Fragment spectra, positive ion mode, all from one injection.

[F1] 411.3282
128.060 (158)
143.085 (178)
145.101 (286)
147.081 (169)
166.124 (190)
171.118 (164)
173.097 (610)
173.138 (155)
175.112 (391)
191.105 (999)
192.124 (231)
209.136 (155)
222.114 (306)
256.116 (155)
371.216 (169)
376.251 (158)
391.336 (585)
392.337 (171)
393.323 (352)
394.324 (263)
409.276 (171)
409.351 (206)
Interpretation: Best ion formula, uncertain: C28H43O2+. RT = 10.2 min

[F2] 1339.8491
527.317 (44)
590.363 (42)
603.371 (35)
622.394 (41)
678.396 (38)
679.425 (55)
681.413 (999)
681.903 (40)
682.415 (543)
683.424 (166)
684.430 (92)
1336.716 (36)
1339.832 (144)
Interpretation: Ion formula C84H116NaO12+; adduct and structure open. Much of the strong signal is not assigned to this ion. RT = 9.5 min

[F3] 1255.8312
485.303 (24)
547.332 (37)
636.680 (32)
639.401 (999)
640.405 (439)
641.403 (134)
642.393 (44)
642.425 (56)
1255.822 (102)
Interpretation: Best ion formula, uncertain: C66H120NaO20+. Another ion of the same compound would help confirm this. Much of the strong signal is not assigned to this ion. RT = 8.1 min

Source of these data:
Organism: Cyanobacteria
Instrument: maXis
Preparation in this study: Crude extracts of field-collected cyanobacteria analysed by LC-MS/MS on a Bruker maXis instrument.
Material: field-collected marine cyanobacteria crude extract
Method: maXis LC-MS/MS
Project: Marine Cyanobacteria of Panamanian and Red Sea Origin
